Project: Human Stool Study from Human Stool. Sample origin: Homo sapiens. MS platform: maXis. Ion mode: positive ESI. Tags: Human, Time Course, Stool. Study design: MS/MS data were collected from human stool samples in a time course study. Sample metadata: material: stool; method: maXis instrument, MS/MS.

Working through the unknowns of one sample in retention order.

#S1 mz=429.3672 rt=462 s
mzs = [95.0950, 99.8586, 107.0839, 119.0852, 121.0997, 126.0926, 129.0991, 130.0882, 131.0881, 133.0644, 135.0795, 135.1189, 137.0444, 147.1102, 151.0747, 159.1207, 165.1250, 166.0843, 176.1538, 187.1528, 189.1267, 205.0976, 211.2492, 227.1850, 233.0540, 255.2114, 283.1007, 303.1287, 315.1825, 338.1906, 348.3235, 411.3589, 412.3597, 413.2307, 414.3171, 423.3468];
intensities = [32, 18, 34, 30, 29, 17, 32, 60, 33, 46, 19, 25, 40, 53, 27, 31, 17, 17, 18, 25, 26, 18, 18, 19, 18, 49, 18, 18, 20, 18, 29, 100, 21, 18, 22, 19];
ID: Ion formula probably C29H49O2+. This spectrum alone may not be enough to confirm it. Much of the strong signal is not assigned to this ion.

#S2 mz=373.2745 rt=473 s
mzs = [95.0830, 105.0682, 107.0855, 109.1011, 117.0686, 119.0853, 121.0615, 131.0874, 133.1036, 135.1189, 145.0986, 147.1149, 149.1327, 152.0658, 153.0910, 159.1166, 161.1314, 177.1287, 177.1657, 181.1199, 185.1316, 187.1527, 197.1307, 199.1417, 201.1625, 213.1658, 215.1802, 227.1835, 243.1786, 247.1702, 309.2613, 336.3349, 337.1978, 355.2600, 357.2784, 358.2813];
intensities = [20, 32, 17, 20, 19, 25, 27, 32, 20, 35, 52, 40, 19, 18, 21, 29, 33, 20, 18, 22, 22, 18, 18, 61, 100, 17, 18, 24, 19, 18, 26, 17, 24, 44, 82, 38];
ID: Ion formula C24H37O3+; adduct and structure open.

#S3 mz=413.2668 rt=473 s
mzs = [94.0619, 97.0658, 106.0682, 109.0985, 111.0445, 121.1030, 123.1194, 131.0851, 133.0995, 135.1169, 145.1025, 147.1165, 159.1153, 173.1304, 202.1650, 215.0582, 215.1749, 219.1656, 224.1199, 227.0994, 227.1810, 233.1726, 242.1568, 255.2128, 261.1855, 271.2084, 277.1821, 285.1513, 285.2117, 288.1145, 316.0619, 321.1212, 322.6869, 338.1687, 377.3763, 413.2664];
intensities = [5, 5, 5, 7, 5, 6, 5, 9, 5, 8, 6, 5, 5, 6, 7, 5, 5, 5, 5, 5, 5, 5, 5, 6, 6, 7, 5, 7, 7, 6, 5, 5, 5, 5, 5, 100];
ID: Likely formula C24H38O4 ([M+Na]+, ion C24H38NaO4+). This scan alone may not settle the call.
Candidates for C24H38O4 [M+Na]+, with the chance of each: Apocholic acid, CC(CCC(=O)O)C1CCC2=C3CCC4CC(O)CCC4(C)C3CC(O)C21C, p=0.20; 3alpha,12beta-Dihydroxy-5beta-chol-6-en-24-oic Acid, CC(CCC(=O)O)C1CCC2C3C=CC4CC(O)CCC4(C)C3CC(O)C12C, p=0.07; 3beta,19-Dihydroxychol-5-en-24-oic Acid, CC(CCC(=O)O)C1CCC2C3CC=C4CC(O)CCC4(CO)C3CCC12C, p=0.04; not listed, p=0.69
Assigned peaks: 97.0658 C6H9O+; 111.0445 C6H7O2+; 121.1030 C9H13+; 135.1169 C10H15+; 145.1025 C11H13+; 227.1810 C17H23+ loss of C7H15NaO4; 233.1726 C12H25O4+ loss of C12H13Na; 255.2128 C19H27+ loss of C5H11NaO4; 271.2084 C19H27O+ loss of C5H11NaO3; 277.1821 C17H25O3+ loss of C7H13NaO; 413.2664 precursor

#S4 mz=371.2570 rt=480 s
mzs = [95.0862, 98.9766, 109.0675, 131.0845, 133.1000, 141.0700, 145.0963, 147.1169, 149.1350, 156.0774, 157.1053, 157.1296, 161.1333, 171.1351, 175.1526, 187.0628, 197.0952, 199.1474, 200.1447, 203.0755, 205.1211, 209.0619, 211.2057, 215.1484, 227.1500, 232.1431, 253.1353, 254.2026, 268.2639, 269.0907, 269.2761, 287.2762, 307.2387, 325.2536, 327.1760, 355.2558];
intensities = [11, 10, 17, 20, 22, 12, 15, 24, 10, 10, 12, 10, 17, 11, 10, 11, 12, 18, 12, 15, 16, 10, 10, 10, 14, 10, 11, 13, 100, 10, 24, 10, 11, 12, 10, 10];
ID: Ion formula C24H35O3+; adduct and structure open. This scan alone may not settle the call. Much of the strong signal is not assigned to this ion.

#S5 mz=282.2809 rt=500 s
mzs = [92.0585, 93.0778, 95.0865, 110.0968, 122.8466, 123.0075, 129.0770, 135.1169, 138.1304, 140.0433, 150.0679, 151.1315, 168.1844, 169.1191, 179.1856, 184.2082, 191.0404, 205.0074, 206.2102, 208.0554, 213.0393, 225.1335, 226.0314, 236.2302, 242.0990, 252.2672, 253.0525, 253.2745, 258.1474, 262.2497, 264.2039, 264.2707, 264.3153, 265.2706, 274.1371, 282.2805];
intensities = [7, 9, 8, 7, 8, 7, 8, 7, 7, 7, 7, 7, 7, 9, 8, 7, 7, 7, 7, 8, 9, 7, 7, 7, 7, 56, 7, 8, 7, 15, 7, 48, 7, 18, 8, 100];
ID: Ion formula probably C18H36NO+.

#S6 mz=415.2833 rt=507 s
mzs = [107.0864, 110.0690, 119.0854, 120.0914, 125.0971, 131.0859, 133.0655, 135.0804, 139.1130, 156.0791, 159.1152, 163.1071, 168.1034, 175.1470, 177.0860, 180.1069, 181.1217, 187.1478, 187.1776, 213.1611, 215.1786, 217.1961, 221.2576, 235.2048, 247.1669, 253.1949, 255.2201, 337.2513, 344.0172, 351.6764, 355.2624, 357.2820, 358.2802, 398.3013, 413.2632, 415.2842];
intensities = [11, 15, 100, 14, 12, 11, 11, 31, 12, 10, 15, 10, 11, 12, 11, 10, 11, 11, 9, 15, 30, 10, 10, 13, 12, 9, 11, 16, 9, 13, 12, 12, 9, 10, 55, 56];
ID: [M+Na]+ of C24H40O4; a weak lead is ChenoDeoxyCholic acid, CC(CCC(=O)O)C1CCC2C3C(O)CC4CC(O)CCC4(C)C3CCC12C or something close to it. This scan alone may not settle the call.
Assigned peaks: 107.0864 C8H11+; 119.0854 C9H11+; 125.0971 C8H13O+; 131.0859 C10H11+; 133.0655 C9H9O+; 135.0804 C9H11O+; 139.1130 C9H15O+; 217.1961 C16H25+ loss of C8H15NaO4; 357.2820 C24H37O2+ loss of H3NaO2; 415.2842 precursor

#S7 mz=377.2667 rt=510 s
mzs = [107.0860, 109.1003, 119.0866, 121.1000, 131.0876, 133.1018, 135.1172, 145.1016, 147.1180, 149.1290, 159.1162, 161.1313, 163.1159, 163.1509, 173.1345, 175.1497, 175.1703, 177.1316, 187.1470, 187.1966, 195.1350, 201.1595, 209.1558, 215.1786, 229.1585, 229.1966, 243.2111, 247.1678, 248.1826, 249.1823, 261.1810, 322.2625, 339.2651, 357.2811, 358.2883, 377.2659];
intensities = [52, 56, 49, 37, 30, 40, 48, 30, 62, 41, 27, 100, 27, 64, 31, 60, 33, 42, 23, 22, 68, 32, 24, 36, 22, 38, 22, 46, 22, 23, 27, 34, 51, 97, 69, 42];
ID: Ion formula probably C23H37O4+.
Assigned peaks: 107.0860 C8H11+; 109.1003 C8H13+; 119.0866 C9H11+; 121.1000 C9H13+; 131.0876 C10H11+; 133.1018 C10H13+; 135.1172 C10H15+; 145.1016 C11H13+; 147.1180 C11H15+; 159.1162 C12H15+; 161.1313 C12H17+; 173.1345 C13H17+; 175.1497 C13H19+; 175.1703 C10H23O2+; 187.1470 C14H19+ loss of C9H18O4; 209.1558 C13H21O2+ loss of C10H16O2; 215.1786 C16H23+ loss of C7H14O4; 229.1585 C16H21O+ loss of C7H16O3; 229.1966 C17H25+ loss of C6H12O4; 243.2111 C18H27+ loss of C5H10O4; 247.1678 C16H23O2+ loss of C7H14O2; 249.1823 C16H25O2+ loss of C7H12O2; 377.2659 precursor

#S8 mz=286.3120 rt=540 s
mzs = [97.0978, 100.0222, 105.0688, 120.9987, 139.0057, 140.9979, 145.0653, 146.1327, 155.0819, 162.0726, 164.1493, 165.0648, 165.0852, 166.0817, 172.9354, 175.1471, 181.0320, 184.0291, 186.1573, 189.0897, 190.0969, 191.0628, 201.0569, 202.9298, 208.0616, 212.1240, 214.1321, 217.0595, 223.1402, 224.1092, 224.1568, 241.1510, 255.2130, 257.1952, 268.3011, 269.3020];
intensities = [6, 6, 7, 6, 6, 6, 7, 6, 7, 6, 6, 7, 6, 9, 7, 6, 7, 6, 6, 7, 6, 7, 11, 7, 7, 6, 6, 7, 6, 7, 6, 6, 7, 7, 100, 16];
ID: Tentatively the lipid SPB 18:0;O (C18H39NO, [M+H]+).
Assigned peaks: 268.3011 C18H38N+ loss of H2O

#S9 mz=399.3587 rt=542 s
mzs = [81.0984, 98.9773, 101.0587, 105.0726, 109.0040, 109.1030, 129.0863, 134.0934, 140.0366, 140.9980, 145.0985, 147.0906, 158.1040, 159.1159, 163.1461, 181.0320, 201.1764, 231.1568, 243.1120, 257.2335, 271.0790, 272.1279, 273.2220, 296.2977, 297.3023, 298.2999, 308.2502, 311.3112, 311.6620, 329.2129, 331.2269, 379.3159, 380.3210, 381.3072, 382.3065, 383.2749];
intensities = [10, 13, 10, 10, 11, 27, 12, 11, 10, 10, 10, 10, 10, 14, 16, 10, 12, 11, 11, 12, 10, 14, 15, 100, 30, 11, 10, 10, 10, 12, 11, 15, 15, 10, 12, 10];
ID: Ion formula probably C23H47N2O3+.

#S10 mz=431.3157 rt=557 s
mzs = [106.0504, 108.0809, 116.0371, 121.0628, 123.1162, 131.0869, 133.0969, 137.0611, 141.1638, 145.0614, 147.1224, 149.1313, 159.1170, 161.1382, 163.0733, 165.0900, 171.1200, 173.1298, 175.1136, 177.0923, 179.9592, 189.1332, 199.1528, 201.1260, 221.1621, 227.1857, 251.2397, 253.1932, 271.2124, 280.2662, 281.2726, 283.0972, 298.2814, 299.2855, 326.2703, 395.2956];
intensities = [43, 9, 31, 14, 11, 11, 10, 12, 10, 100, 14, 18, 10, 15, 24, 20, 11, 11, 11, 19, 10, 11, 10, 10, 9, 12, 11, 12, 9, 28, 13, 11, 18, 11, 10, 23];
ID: Ion formula probably C27H43O4+. This scan alone may not settle the call. Much of the strong signal is not assigned to this ion.

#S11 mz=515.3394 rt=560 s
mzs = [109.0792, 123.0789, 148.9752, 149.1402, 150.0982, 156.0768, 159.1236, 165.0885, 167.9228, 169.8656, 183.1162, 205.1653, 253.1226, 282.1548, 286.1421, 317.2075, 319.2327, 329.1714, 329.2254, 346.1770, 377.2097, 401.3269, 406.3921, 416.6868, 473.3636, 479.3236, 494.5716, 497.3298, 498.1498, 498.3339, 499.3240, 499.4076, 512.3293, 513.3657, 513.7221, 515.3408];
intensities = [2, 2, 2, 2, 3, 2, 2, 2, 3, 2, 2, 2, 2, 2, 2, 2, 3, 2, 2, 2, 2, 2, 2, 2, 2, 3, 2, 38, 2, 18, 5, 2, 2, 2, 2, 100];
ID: Ion formula probably C29H48NaO6+. This scan alone may not settle the call.
Assigned peaks: 165.0885 C8H14NaO2+; 317.2075 C18H30NaO3+ loss of C11H18O3; 329.1714 C18H26NaO4+ loss of C11H22O2; 401.3269 C23H45O5+ loss of C6H3NaO; 497.3298 C29H46NaO5+ loss of H2O; 515.3408 precursor

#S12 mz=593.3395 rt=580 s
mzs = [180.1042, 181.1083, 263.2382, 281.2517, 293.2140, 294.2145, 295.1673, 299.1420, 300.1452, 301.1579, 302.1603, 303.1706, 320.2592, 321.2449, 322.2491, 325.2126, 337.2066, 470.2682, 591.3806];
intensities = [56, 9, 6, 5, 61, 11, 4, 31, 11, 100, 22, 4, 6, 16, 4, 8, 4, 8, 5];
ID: Likely formula C33H44N4O6 ([M+H]+, ion C33H45N4O6+). Likely class: Tetrapyrroles and derivatives. This scan alone may not settle the call.
Candidates for C33H44N4O6 [M+H]+, with the chance of each: CCC1=C(C)C(Cc2[nH]c(Cc3[nH]c(CC4NC(=O)C(C)C4CC)c(C)c3CCC(=O)O)c(CCC(=O)O)c2C)=NC1=O, p=0.27; CCC1=C(C)C(Cc2[nH]c(Cc3[nH]c(CC4NC(=O)C(CC)=C4C)c(C)c3CCC(=O)O)c(CCC(=O)O)c2C)NC1=O, p=0.05; not listed, p=0.68
Assigned peaks: 180.1042 C10H14NO2+; 263.2382 C18H31O+; 303.1706 C17H23N2O3+; 320.2592 C20H34NO2+; 321.2449 C20H33O3+; 325.2126 C17H29N2O4+; 337.2066 C13H29N4O6+

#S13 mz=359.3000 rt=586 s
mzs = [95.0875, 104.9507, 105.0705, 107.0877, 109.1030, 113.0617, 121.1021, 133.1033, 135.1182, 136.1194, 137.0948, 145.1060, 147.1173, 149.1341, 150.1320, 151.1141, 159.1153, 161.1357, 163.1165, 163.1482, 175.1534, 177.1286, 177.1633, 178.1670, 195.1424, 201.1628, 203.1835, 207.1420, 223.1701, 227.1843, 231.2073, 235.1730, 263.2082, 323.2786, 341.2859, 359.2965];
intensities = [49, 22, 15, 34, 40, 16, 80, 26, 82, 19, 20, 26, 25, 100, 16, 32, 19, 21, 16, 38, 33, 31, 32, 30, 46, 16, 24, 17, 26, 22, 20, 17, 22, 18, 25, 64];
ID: Neutral losses: 2 H2O to 323.2786. Small ions: 149.1341 C11H17+, 135.1182 C10H15+, 121.1021 C9H13+, 109.1030 C8H13+, 95.0875 C7H11+.

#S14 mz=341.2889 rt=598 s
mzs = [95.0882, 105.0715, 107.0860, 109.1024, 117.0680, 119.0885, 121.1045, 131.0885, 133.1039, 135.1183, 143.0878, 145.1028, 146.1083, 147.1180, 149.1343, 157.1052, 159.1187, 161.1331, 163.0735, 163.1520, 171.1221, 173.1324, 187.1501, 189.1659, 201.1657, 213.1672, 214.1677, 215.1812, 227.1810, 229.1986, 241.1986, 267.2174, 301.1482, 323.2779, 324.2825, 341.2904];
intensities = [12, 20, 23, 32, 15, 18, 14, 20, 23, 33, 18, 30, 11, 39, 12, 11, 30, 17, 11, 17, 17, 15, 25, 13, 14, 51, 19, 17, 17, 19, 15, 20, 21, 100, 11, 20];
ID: Neutral losses: H2O to 323.2779. Small ions: 149.1343 C11H17+, 135.1183 C10H15+, 109.1024 C8H13+.

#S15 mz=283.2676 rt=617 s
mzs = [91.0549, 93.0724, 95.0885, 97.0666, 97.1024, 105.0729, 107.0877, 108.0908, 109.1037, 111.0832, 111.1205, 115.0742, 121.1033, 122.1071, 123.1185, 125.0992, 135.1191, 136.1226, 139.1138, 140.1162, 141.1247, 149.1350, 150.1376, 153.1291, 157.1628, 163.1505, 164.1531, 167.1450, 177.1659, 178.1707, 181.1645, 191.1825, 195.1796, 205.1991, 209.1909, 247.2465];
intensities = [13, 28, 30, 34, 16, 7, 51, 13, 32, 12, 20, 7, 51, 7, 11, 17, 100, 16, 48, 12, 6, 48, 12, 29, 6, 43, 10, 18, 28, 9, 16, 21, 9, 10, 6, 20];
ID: Neutral losses: 2 H2O to 247.2465. Small ions: 167.1450 C11H19O+, 153.1291 C10H17O+, 123.1185 C9H15+, 97.1024 C7H13+, 97.0666 C6H9O+.

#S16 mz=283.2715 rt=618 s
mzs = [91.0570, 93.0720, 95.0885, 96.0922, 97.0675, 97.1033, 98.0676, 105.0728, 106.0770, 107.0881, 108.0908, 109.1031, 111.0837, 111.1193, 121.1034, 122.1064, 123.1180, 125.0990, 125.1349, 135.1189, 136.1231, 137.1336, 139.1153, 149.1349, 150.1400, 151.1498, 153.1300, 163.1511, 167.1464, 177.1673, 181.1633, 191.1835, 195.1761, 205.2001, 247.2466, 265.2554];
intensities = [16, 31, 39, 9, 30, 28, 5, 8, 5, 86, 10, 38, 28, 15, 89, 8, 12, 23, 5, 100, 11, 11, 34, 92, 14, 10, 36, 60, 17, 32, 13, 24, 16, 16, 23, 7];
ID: Unassigned.
